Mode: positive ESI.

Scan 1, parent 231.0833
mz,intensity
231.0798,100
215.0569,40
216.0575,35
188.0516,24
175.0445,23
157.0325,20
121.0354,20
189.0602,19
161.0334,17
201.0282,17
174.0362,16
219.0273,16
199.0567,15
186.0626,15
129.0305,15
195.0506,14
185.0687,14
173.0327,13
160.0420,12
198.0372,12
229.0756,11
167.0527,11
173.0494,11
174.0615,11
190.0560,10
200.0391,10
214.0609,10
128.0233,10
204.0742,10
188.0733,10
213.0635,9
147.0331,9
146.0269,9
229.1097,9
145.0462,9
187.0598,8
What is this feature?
Precursor loses CH5N to 200.0391, CH4O to 199.0567. Elutes at 3.2 min.

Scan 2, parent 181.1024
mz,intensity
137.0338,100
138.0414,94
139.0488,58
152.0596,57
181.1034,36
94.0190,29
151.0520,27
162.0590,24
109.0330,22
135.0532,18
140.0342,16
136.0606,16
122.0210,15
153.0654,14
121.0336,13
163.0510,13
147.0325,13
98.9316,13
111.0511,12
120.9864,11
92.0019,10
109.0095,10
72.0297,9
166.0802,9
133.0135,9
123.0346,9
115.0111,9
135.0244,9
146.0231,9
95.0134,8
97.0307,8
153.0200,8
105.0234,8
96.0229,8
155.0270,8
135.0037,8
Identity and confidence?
Not annotated. Elutes at 3.2 min.

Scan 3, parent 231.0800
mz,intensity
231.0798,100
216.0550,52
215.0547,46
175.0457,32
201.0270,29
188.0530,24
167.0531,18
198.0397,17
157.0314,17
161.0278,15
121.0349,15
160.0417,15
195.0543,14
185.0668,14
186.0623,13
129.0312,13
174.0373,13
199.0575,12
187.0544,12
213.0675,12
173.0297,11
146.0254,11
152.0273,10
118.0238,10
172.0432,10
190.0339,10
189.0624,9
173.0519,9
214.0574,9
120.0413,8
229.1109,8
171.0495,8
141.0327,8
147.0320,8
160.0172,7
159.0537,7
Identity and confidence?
Precursor loses H2O to 213.0675. Elutes at 3.2 min.

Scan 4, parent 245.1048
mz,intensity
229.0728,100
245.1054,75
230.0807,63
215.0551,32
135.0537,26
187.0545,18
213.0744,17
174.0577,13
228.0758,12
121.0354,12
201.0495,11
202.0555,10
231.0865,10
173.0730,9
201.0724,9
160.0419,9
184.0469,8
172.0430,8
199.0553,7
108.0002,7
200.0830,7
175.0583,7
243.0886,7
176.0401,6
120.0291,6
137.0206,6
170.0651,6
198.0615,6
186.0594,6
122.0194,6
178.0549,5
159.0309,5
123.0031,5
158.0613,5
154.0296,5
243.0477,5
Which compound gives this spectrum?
Candidate ion formulas, none certain: C12H13N4O2+ (41% of fragment height). If right, neutral C12H12N4O2, [M+H]+. Assuming C12H13N4O2+: fragments: 229.0728 C11H9N4O2+, 228.0758 C12H10N3O2+, 215.0551 C10H7N4O2+, 200.0830 C11H10N3O+. Elutes at 3.5 min.

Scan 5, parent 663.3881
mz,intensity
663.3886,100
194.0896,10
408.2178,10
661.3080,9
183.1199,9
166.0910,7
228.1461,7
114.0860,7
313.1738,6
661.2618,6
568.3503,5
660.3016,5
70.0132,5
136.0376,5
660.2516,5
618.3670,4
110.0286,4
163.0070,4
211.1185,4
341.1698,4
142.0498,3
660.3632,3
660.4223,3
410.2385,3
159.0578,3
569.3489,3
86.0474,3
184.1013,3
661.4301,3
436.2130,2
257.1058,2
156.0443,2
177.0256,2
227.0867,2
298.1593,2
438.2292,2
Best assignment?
Precursor loses CH3NO to 618.3670. Small ions: 142.0498 C6H8NO3+. Elutes at 3.6 min.

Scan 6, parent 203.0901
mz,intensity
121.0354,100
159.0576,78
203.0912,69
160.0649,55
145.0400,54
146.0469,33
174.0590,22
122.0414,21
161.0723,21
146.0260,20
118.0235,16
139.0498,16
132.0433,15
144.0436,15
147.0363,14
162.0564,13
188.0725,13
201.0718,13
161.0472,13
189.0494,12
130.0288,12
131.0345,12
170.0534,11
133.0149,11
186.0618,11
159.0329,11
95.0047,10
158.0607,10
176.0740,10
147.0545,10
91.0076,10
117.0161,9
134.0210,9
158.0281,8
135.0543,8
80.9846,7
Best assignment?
Precursor loses NH3 to 186.0618. Elutes at 3.8 min.

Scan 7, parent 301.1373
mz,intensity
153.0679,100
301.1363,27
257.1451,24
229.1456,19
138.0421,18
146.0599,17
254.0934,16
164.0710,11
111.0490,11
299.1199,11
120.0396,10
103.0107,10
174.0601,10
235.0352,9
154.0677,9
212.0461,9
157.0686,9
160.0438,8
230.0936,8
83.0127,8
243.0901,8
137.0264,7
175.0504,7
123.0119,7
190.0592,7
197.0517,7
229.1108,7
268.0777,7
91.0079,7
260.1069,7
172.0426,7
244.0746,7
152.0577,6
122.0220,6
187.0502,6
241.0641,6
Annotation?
Precursor loses CO2 to 257.1451. Small ions: 83.0127 C4H3O2+. Elutes at 3.9 min.

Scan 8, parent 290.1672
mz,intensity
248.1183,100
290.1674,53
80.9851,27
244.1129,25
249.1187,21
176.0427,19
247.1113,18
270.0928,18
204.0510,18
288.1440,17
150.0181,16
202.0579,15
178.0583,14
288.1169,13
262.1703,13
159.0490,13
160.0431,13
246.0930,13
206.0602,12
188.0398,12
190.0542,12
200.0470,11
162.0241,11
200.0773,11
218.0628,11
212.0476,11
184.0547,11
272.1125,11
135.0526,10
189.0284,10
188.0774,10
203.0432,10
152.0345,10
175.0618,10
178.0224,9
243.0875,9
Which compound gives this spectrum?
Precursor loses CO to 262.1703, C3H6 to 248.1183. Elutes at 3.9 min.

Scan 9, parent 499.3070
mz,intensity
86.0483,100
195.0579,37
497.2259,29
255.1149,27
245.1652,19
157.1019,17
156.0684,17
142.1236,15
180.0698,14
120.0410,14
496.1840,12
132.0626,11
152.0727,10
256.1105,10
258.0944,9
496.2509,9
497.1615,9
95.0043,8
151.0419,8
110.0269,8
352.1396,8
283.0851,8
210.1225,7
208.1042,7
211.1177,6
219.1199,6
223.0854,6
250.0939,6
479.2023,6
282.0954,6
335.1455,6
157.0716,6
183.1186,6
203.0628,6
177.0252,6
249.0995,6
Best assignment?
Small ions: 157.1019 C12H13+, 142.1236 C8H16NO+. Elutes at 4.1 min.

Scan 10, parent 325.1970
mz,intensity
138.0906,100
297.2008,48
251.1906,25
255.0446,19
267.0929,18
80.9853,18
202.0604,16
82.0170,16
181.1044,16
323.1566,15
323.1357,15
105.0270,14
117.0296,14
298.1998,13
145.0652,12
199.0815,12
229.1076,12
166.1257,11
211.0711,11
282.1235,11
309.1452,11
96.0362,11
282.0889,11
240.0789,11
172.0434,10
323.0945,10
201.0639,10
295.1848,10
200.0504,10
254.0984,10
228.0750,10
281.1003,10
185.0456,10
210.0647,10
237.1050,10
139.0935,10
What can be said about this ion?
Precursor loses CO to 297.2008, CH2O to 295.1848. Elutes at 4.2 min.

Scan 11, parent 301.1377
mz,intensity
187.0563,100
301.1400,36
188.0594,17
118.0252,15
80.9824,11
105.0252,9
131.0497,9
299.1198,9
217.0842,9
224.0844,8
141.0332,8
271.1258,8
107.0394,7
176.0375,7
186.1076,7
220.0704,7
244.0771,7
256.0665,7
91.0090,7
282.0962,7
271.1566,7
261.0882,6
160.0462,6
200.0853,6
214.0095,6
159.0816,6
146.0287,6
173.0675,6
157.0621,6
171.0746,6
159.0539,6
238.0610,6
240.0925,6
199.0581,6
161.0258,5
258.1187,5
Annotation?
Candidate ion formulas, none certain: C17H21N2OS+ (54% of fragment height). If right, neutral C17H20N2OS, [M+H]+. Assuming C17H21N2OS+: main product ions: 271.1258 C16H19N2S+, 199.0581 C13H11S+, 187.0563 C12H11S+, 131.0497 C9H7O+. Elutes at 4.3 min.

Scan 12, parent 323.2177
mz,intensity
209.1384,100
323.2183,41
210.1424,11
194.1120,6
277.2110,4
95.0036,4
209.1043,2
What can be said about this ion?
Candidate ion formulas, none certain: C14H31N2O6+ (47% of fragment height). Elutes at 4.9 min.

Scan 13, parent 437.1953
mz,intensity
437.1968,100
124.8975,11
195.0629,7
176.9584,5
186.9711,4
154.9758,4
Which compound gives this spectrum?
Best ion formula, uncertain: C24H30NaO6+. A better scan would help confirm this. Elutes at 5.4 min.

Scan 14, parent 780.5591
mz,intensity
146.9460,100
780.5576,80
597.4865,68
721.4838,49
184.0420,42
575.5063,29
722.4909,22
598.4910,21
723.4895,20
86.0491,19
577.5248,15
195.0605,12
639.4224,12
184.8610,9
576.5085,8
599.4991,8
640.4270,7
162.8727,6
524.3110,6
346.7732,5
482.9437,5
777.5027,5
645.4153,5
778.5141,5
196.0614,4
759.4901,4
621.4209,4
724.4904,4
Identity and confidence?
Best ion formula, uncertain: C42H80NNaO8P+. Elutes at 6.6 min.
Peak formulas, by exact mass: 146.9460: CHNaO5P+; 524.3110: C26H48NNaO6P+; 577.5248: C40H67NO+•; 640.4270: C33H64NNaO7P+; 722.4909: C39H72NaO8P+•; 723.4895: C39H73NaO8P+; 780.5576: precursor

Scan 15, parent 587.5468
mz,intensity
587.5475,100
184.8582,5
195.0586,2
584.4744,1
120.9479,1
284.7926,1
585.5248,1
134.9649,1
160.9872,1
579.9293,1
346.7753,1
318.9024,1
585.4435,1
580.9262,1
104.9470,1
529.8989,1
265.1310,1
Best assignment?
Reads as inorganic or metal-containing ion. A better scan would help confirm this. Elutes at 7.0 min.

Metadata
Mass spectrometer: impact HD
Material: ground coffee culture extract
Run type: medium control
Extract: 50% methanol in water
Time: day 1
Dataset: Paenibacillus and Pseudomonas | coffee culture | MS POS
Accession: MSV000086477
